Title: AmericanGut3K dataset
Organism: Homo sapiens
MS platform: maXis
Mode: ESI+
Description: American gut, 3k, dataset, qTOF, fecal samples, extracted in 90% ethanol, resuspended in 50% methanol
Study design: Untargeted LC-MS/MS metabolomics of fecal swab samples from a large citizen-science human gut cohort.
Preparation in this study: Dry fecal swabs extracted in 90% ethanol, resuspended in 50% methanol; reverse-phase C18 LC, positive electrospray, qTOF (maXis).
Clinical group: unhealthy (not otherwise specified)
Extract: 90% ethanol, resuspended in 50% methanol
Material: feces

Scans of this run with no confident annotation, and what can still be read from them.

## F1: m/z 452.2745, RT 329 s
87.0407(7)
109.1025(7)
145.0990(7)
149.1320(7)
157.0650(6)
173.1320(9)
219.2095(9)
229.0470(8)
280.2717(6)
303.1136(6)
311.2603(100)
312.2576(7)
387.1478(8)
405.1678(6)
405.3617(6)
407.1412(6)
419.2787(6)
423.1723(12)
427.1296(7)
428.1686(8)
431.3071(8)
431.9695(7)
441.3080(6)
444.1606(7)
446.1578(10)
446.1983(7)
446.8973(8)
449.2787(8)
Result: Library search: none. No confident formula. Small ions: 173.1320 C13H17+, 149.1320 C11H17+.

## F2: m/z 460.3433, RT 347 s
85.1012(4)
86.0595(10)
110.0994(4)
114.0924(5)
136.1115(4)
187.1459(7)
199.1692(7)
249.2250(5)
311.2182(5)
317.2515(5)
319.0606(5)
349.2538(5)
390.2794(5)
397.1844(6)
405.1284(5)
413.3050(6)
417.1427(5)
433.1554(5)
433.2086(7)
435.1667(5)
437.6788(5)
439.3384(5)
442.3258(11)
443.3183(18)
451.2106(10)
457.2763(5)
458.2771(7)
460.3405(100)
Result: Tentative composition C28H46NO4+. A better scan would help confirm this.

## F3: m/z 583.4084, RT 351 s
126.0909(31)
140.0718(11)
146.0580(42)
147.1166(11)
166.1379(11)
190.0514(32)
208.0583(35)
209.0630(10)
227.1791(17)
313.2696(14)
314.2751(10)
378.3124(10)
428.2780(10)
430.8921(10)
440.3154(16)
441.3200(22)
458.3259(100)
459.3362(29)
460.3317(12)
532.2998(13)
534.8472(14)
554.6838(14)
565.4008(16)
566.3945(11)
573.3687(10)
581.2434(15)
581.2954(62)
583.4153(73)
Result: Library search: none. No confident formula. Small ions: 147.1166 C11H15+, 126.0909 C7H12NO+.

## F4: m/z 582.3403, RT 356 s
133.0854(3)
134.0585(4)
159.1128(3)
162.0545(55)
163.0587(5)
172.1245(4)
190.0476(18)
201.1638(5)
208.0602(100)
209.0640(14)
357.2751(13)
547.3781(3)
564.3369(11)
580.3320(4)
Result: C27H53NO10P+; most likely C27H52NO10P as [M+H]+. No structure assigned. A better scan would help confirm this.
Annotated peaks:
162.0545 C9H8NO2+
190.0476 C3H13NO6P+
201.1638 C15H21+
208.0602 C10H10NO4+
Ranked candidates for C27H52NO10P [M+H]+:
CCCCCCCCCCCCCCCC(=O)OCC(O)COP(=O)(O)OCC(NC(=O)CCCC)C(=O)O, p=0.10
none of these, p=0.90

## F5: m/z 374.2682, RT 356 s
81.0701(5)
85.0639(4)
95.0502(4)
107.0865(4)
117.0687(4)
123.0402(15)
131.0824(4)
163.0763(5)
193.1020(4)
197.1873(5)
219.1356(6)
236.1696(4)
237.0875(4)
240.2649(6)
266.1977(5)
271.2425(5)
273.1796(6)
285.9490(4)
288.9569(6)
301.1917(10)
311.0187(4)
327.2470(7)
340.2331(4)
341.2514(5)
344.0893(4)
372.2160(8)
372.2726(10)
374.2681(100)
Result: Tentative composition C23H36NO3+. A better scan would help confirm this.

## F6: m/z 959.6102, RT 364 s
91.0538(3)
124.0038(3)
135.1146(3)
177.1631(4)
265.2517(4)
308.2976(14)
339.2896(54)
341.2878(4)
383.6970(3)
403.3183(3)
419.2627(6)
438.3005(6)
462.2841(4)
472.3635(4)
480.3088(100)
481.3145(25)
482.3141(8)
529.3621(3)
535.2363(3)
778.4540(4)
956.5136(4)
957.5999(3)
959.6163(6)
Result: A weak lead: LPE 18:1, C23H46NO7P, [2M+H]+. Another ion of the same compound would help confirm this.
Annotated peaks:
265.2517 C18H33O+
480.3088 C30H42NO4+
959.6163 C46H93N2O14P2+ (precursor)

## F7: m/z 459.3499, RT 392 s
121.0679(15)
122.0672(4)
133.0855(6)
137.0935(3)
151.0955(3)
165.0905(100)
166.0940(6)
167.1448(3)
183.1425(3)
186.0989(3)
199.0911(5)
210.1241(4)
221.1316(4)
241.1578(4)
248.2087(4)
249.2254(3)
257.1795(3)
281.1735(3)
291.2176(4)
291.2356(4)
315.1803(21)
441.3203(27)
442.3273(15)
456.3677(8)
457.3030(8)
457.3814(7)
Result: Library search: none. Candidate ion formulas, none certain: C26H51O4S+ 0.12. Small ions: 165.0905 C10H13O2+, 133.0855 C6H13O3+.

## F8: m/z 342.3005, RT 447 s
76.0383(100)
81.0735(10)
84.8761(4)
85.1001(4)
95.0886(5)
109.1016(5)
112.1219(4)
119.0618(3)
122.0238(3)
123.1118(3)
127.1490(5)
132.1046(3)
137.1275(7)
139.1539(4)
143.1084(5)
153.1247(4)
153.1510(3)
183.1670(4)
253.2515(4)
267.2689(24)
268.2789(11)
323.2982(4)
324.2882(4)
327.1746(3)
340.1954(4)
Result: [M+H]+ of C20H39NO3; a weak lead is N-octadecanoyl-glycine, CCCCCCCCCCCCCCCCCC(=O)NCC(=O)O or something close to it. A better scan would help confirm this.
Annotated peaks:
76.0383 C2H6NO2+
109.1016 C8H13+
Ranked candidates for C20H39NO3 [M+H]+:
N-octadecanoyl-glycine, CCCCCCCCCCCCCCCCCC(=O)NCC(=O)O, p=0.52
none of these, p=0.48

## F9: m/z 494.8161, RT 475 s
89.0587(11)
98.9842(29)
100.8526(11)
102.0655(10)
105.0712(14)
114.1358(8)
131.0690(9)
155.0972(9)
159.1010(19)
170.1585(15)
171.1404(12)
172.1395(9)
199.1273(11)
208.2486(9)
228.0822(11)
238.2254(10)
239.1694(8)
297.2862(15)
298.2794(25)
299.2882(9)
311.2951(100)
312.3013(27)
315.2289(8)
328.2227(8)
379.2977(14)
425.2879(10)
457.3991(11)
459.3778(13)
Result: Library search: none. No confident formula. Small ions: 159.1010 C8H15O3+, 102.0655 C3H8N3O+.
